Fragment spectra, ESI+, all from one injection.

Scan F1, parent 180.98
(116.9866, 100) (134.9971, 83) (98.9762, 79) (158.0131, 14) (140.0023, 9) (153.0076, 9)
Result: Probably not a sample metabolite as such: calcium adduct ion, CaC4H3N3O3+. (p = 0.65). tR 500 s.

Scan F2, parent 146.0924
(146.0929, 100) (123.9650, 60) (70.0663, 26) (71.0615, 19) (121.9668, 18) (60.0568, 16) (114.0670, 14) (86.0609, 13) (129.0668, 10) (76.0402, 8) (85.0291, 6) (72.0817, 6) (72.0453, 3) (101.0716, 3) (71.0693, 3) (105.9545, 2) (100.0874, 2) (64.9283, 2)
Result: By mass alone: 129.0668 C5H9N2O2+, 114.0670 C4H8N3O+, 86.0609 C4H8NO+, 85.0291 C4H5O2+, 76.0402 C2H6NO2+, 72.0817 C4H10N+, 72.0453 C3H6NO+. tR 503 s.

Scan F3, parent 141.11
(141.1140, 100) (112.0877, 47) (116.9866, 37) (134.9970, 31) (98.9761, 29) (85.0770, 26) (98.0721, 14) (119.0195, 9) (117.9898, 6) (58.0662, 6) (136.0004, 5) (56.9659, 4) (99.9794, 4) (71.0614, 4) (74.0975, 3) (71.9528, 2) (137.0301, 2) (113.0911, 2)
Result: No confident match or formula. tR 505 s.

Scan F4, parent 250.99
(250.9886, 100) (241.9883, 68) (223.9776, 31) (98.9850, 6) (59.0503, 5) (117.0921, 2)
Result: Likely inorganic or metal-containing ion. (p = 0.80). tR 506 s.

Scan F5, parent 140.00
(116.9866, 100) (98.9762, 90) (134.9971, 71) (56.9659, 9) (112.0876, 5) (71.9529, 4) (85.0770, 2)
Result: Likely inorganic or metal-containing ion. (p = 0.80). tR 507 s.

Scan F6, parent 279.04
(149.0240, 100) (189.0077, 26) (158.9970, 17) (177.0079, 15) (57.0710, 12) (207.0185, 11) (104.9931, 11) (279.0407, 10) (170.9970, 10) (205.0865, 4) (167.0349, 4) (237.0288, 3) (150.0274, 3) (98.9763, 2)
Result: Probably not a sample metabolite as such: calcium adduct ion, CaC9H14NO5Na+. (p = 0.50). tR 508 s.

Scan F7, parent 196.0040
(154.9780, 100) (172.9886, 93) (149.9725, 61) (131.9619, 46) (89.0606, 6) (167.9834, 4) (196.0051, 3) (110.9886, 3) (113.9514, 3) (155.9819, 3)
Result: Likely inorganic or metal-containing ion. (p = 0.80). tR 508 s.

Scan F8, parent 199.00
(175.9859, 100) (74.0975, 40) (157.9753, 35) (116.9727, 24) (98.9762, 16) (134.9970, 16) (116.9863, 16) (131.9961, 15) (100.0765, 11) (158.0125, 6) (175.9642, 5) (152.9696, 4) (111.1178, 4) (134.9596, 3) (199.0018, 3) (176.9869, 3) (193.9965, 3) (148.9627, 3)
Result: Likely metal adduct ion. (p = 0.70). tR 508 s.

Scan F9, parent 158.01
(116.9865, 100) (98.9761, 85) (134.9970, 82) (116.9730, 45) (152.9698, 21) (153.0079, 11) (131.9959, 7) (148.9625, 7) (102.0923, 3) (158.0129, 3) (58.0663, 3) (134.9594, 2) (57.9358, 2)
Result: Likely inorganic or metal-containing ion. (p = 0.80). tR 512 s.

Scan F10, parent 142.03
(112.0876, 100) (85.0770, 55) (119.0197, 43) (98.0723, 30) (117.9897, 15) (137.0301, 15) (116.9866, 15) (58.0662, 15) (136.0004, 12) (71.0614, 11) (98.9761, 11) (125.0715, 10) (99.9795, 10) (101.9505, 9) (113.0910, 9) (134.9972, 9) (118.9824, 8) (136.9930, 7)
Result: Unknown. tR 514 s.

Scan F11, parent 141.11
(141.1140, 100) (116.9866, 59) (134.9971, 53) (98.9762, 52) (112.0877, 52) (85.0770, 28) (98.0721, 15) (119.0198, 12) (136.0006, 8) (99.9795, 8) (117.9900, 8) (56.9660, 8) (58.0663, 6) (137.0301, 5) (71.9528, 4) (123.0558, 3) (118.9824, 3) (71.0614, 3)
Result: No annotation. tR 516 s.

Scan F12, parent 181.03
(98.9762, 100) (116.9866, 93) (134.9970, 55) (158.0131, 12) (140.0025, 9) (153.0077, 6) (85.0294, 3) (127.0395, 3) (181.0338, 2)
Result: Probably not a sample metabolite as such: calcium adduct ion, CaC9H10Na+. (p = 0.95). tR 516 s.

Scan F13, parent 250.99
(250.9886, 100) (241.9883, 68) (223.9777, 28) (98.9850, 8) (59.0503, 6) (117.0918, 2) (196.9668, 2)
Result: Likely inorganic or metal-containing ion. (p = 0.80). tR 517 s.

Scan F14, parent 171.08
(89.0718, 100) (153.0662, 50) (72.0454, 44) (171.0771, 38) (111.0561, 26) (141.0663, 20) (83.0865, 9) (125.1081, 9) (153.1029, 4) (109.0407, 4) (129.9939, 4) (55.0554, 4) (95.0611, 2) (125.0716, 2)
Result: By mass alone: 83.0865 C6H11+. tR 518 s.

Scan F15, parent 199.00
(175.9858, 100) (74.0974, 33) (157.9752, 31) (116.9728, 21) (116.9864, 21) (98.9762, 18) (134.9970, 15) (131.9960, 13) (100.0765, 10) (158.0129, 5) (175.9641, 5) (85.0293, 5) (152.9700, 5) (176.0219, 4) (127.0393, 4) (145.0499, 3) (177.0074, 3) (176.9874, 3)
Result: Likely metal adduct ion. (p = 0.70). tR 519 s.

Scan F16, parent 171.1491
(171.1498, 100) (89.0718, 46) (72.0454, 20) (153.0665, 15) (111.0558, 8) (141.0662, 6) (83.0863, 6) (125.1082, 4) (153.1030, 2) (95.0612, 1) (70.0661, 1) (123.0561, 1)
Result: By mass alone: 125.1082 C7H13N2+, 89.0718 C3H9N2O+, 83.0863 C6H11+. tR 519 s.

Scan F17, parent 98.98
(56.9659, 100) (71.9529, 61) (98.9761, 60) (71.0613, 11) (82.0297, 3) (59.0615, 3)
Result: Likely inorganic or metal-containing ion. (p = 0.80). tR 520 s.

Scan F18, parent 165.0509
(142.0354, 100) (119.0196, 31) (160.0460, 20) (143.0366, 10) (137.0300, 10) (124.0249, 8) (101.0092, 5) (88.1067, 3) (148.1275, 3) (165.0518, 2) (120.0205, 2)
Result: Probably not a sample metabolite as such: magnesium adduct ion, MgC6H9N2O2+. (p = 0.94). tR 520 s.

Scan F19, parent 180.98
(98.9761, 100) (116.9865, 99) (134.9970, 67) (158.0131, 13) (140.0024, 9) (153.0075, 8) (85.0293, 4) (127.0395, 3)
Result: Probably not a sample metabolite as such: calcium adduct ion, CaC4H3N3O3+. (p = 0.65). tR 522 s.

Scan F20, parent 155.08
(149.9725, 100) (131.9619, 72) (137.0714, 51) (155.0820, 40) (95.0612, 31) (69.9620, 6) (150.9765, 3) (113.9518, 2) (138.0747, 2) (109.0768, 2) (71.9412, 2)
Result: By mass alone: 137.0714 C7H9N2O+. tR 522 s.

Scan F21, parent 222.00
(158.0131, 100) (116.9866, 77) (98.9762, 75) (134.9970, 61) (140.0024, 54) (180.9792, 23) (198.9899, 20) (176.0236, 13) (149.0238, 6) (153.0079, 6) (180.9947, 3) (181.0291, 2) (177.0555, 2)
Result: Likely metal adduct ion. (p = 0.60). tR 523 s.

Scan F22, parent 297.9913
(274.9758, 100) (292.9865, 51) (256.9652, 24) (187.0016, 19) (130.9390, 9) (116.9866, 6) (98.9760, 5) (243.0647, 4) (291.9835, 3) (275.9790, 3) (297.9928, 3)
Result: Likely inorganic or metal-containing ion. (p = 0.80). tR 524 s.

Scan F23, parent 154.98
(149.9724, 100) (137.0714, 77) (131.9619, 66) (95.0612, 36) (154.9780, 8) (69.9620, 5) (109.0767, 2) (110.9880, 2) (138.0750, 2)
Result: Likely inorganic or metal-containing ion. (p = 0.80). tR 524 s.

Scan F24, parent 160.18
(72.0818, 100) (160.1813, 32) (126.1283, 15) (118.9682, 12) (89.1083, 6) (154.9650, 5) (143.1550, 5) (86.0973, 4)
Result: By mass alone: 89.1083 C4H13N2+. tR 525 s.

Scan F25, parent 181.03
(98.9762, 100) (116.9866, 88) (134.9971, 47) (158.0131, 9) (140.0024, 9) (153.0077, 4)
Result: Probably not a sample metabolite as such: calcium adduct ion, CaC9H10Na+. (p = 0.95). tR 527 s.

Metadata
Organism: Avena barbata
MS platform: Q Exactive
Preparation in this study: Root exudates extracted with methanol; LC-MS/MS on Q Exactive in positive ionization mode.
Material: root exudate
Setting: hydroponic culture
Time: 12 weeks
Method: positive mode, MS/MS, Q Exactive
Extract: methanol
Title: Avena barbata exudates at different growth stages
Keywords: Plant exudates, LCMS, Avena
